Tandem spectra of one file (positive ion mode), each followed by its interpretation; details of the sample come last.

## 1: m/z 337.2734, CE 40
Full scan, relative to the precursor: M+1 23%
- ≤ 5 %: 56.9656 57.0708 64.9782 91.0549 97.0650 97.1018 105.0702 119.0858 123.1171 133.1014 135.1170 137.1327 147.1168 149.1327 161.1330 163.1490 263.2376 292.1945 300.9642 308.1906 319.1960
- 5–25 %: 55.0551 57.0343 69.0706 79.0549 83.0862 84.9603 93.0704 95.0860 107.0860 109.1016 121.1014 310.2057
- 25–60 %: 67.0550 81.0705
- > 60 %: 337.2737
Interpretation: Tentatively the lipid MG 18:2 (C21H38O4, [M+H-H2O]+). Elutes at 549 s.
Peak formulas, by exact mass: 55.0551 = C4H7+; 57.0343 = C3H5O+; 57.0708 = C4H9+; 67.0550 = C5H7+; 69.0706 = C5H9+; 79.0549 = C6H7+; 81.0705 = C6H9+; 83.0862 = C6H11+; 91.0549 = C7H7+; 93.0704 = C7H9+; 95.0860 = C7H11+; 97.0650 = C6H9O+; 97.1018 = C7H13+; 105.0702 = C8H9+; 107.0860 = C8H11+; 109.1016 = C8H13+; 119.0858 = C9H11+; 121.1014 = C9H13+; 123.1171 = C9H15+; 133.1014 = C10H13+; 135.1170 = C10H15+; 137.1327 = C10H17+; 147.1168 = C11H15+; 149.1327 = C11H17+; 161.1330 = C12H17+; 163.1490 = C12H19+; 263.2376 = C18H31O+; 337.2737 = C21H37O3+ (precursor)

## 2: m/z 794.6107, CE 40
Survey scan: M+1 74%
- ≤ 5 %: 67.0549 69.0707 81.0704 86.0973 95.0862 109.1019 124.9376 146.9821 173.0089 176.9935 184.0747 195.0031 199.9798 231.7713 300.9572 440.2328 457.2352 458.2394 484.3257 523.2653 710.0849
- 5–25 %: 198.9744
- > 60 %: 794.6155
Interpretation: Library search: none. Formula: undetermined. Fragments with one fitting formula: 173.0089 C6H5O6+, 109.1019 C8H13+, 95.0862 C7H11+, 81.0704 C6H9+, 67.0549 C5H7+. Elutes at 550 s.

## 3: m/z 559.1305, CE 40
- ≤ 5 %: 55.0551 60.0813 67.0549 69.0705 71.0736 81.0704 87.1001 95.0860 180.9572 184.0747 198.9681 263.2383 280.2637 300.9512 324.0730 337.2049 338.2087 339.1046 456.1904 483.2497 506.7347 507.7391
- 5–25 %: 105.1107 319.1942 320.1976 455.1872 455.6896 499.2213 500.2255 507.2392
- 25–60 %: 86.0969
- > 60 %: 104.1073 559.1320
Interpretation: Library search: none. Formula: undetermined. Fragments with one fitting formula: 104.1073 C5H14NO+, 86.0969 C5H12N+. Possible markers: 104.1073 (choline). The spectrum may be mixed. Elutes at 550 s.

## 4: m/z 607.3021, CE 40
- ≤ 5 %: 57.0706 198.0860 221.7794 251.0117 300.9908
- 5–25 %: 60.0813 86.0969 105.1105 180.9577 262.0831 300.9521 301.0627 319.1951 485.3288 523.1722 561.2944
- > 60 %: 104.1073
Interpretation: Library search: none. Formula: undetermined. Fragments with one fitting formula: 104.1073 C5H14NO+, 86.0969 C5H12N+, 60.0813 C3H10N+. Possible markers: 104.1073 (choline), 86.0969 (leucine or isoleucine immonium). Elutes at 550 s.

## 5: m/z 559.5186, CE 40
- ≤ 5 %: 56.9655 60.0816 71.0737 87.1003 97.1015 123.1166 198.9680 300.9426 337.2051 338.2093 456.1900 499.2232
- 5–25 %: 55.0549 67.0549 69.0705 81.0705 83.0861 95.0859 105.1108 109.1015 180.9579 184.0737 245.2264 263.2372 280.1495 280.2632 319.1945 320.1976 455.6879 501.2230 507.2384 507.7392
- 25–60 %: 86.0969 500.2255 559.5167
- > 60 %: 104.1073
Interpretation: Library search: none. Formula candidates: C36H67N2O2+ (score 0.14, explains 59%). Fragments with one fitting formula: 109.1015 C8H13+, 104.1073 C5H14NO+, 95.0859 C7H11+, 86.0969 C5H12N+, 83.0861 C6H11+, 81.0705 C6H9+, 69.0705 C5H9+, 67.0549 C5H7+, 55.0549 C4H7+. Possible markers: 104.1073 (choline). The spectrum may be mixed. Elutes at 551 s.

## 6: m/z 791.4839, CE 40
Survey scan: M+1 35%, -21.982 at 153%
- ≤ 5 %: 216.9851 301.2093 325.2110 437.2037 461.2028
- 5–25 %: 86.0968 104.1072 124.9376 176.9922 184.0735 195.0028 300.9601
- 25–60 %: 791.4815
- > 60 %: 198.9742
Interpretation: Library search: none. Formula: undetermined. Fragments with one fitting formula: 104.1072 C5H14NO+, 86.0968 C5H12N+. Possible markers: 104.1072 (choline). Elutes at 551 s.

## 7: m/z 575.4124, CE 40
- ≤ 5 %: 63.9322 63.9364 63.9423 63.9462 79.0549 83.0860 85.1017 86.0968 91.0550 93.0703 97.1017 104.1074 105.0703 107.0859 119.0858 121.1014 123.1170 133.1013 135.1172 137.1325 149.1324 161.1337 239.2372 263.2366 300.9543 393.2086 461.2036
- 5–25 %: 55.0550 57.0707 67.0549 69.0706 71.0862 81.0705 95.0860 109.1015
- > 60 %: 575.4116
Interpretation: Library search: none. Formula: undetermined. Fragments with one fitting formula: 137.1325 C10H17+, 135.1172 C10H15+, 133.1013 C10H13+, 123.1170 C9H15+, 121.1014 C9H13+, 119.0858 C9H11+, 109.1015 C8H13+, 107.0859 C8H11+, 105.0703 C8H9+, 104.1074 C5H14NO+, 97.1017 C7H13+, 95.0860 C7H11+, 93.0703 C7H9+, 91.0550 C7H7+, 86.0968 C5H12N+, 85.1017 C6H13+, 83.0860 C6H11+, 81.0705 C6H9+, 79.0549 C6H7+, 71.0862 C5H11+, 69.0706 C5H9+, 67.0549 C5H7+. Possible markers: 104.1074 (choline), 91.0550 (benzyl or tropylium). The spectrum may be mixed. Elutes at 551 s.

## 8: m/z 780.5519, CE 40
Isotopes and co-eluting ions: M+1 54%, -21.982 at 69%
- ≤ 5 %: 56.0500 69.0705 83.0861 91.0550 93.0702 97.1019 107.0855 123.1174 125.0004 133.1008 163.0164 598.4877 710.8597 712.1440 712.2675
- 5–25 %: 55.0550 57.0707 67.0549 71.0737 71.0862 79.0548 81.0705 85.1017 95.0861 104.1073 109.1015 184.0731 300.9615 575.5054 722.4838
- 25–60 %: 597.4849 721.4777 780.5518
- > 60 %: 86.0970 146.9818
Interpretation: C42H80NNaO8P+; most likely C42H80NO8P as [M+Na]+. No structure assigned. Class: Glycerophospholipids. Elutes at 551 s.
Peak formulas, by exact mass: 55.0550 = C4H7+; 57.0707 = C4H9+; 67.0549 = C5H7+; 71.0862 = C5H11+; 79.0548 = C6H7+; 81.0705 = C6H9+; 83.0861 = C6H11+; 85.1017 = C6H13+; 86.0970 = C5H12N+; 93.0702 = C7H9+; 95.0861 = C7H11+; 104.1073 = C5H14NO+; 109.1015 = C8H13+; 146.9818 = C2H5NaO4P+; 575.5054 = C37H67O4+; 721.4777 = C39H71NaO8P+; 780.5518 = C42H80NNaO8P+ (precursor)

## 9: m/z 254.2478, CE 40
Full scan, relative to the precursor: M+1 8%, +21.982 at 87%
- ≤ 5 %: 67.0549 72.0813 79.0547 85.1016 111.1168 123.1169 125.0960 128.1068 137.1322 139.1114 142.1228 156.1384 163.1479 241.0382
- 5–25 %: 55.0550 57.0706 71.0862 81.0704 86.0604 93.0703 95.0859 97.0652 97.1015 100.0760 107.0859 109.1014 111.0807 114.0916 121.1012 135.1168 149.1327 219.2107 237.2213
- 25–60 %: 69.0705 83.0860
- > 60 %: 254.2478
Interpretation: C16H32NO+; most likely C16H31NO as [M+H]+. No structure assigned. Class: Fatty Acyls. Elutes at 552 s.
Peak formulas, by exact mass: 55.0550 = C4H7+; 57.0706 = C4H9+; 67.0549 = C5H7+; 69.0705 = C5H9+; 71.0862 = C5H11+; 72.0813 = C4H10N+; 79.0547 = C6H7+; 81.0704 = C6H9+; 83.0860 = C6H11+; 85.1016 = C6H13+; 86.0604 = C4H8NO+; 93.0703 = C7H9+; 95.0859 = C7H11+; 97.0652 = C6H9O+; 97.1015 = C7H13+; 100.0760 = C5H10NO+; 107.0859 = C8H11+; 109.1014 = C8H13+; 111.0807 = C7H11O+; 111.1168 = C8H15+; 114.0916 = C6H12NO+; 121.1012 = C9H13+; 123.1169 = C9H15+; 125.0960 = C8H13O+; 128.1068 = C7H14NO+; 135.1168 = C10H15+; 137.1322 = C10H17+; 139.1114 = C9H15O+; 142.1228 = C8H16NO+; 156.1384 = C9H18NO+; 219.2107 = C16H27+; 237.2213 = C16H29O+; 254.2478 = C16H32NO+ (precursor)

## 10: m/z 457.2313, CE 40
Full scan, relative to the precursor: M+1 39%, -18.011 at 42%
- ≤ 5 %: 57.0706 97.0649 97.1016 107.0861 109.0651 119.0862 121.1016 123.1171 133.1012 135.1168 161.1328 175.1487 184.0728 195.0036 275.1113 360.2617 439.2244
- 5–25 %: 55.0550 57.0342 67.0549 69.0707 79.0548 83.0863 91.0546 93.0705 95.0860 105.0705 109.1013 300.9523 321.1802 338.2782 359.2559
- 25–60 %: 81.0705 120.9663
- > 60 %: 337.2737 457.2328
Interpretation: The ion is C21H39NaO7P+. Class: Glycerophospholipids. Elutes at 552 s.
Peak formulas, by exact mass: 55.0550 = C4H7+; 57.0342 = C3H5O+; 67.0549 = C5H7+; 69.0707 = C5H9+; 79.0548 = C6H7+; 81.0705 = C6H9+; 83.0863 = C6H11+; 91.0546 = C7H7+; 93.0705 = C7H9+; 95.0860 = C7H11+; 97.0649 = C6H9O+; 97.1016 = C7H13+; 105.0705 = C8H9+; 107.0861 = C8H11+; 109.1013 = C8H13+; 119.0862 = C9H11+; 121.1016 = C9H13+; 123.1171 = C9H15+; 195.0036 = C3H9NaO6P+; 321.1802 = C13H31NaO5P+; 359.2559 = C21H36NaO3+; 457.2328 = C21H39NaO7P+ (precursor)

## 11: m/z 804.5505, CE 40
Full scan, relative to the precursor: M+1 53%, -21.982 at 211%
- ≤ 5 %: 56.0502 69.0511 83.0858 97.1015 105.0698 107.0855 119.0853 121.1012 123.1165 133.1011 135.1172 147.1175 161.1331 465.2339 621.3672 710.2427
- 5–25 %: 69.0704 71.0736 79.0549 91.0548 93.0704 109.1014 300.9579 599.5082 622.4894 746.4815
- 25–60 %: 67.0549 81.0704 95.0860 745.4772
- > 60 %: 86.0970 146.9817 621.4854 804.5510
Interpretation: Tentatively the lipid PC 36:4 (C44H80NO8P, [M+Na]+). Elutes at 552 s.
Peak formulas, by exact mass: 67.0549 = C5H7+; 69.0704 = C5H9+; 79.0549 = C6H7+; 81.0704 = C6H9+; 86.0970 = C5H12N+; 91.0548 = C7H7+; 93.0704 = C7H9+; 95.0860 = C7H11+; 105.0698 = C8H9+; 107.0855 = C8H11+; 109.1014 = C8H13+; 119.0853 = C9H11+; 121.1012 = C9H13+; 123.1165 = C9H15+; 133.1011 = C10H13+; 146.9817 = C2H5NaO4P+; 804.5510 = C44H80NNaO8P+ (precursor)

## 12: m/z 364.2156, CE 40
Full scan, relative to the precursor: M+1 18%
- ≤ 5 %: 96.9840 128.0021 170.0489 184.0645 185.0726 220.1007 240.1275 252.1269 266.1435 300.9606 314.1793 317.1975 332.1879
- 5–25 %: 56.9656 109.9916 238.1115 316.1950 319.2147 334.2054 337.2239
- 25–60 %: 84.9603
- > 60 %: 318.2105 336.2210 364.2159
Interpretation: Likely calcium adduct ion: CaC16H37N2O2Cl+. Elutes at 552 s.

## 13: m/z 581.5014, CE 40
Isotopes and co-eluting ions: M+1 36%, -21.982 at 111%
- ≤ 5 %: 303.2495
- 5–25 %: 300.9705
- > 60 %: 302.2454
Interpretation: Ion formula probably C36H66N2NaO2+. Elutes at 552 s.
Peak formulas, by exact mass: 302.2454 = C18H33NNaO+

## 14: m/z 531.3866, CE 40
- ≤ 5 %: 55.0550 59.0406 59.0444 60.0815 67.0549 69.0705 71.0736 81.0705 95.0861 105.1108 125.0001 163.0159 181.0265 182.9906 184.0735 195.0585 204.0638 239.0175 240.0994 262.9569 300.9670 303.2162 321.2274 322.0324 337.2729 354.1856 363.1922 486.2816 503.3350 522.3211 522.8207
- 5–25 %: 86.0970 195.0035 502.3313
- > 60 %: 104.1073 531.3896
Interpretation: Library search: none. Formula: undetermined. Fragments with one fitting formula: 104.1073 C5H14NO+, 86.0970 C5H12N+, 60.0815 C3H10N+. Possible markers: 104.1073 (choline). The spectrum may be mixed. Elutes at 552 s.

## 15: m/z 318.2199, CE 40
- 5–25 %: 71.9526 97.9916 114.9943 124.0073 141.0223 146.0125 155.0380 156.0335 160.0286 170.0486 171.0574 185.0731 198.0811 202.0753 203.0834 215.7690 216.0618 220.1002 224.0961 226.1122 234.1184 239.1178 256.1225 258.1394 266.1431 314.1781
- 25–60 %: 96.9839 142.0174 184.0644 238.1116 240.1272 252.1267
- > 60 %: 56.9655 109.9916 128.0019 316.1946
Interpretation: Likely calcium adduct ion: CaC14H34N2O3+. Elutes at 553 s.

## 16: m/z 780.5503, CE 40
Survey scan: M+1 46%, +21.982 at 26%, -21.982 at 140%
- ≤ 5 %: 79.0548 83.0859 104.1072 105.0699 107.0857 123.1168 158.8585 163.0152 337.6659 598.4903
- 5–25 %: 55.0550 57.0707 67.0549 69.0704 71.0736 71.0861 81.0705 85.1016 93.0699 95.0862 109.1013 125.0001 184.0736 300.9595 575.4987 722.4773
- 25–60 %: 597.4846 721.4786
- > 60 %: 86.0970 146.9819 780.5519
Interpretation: C42H80NNaO8P+; most likely C42H80NO8P as [M+Na]+. No structure assigned. Class: Glycerophospholipids. Elutes at 554 s.
Peak formulas, by exact mass: 55.0550 = C4H7+; 57.0707 = C4H9+; 67.0549 = C5H7+; 69.0704 = C5H9+; 71.0861 = C5H11+; 79.0548 = C6H7+; 81.0705 = C6H9+; 83.0859 = C6H11+; 85.1016 = C6H13+; 86.0970 = C5H12N+; 93.0699 = C7H9+; 95.0862 = C7H11+; 104.1072 = C5H14NO+; 109.1013 = C8H13+; 146.9819 = C2H5NaO4P+; 721.4786 = C39H71NaO8P+; 722.4773 = C38H70NNaO8P+; 780.5519 = C42H80NNaO8P+ (precursor)

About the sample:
Source: Triticum aestivum
Instrument: Thermo Q Exactive HF-X Orbitrap
Method: positive polarity, C18
Extract: 80% methanol
Material: grain
Strain: Zhoumai 22
This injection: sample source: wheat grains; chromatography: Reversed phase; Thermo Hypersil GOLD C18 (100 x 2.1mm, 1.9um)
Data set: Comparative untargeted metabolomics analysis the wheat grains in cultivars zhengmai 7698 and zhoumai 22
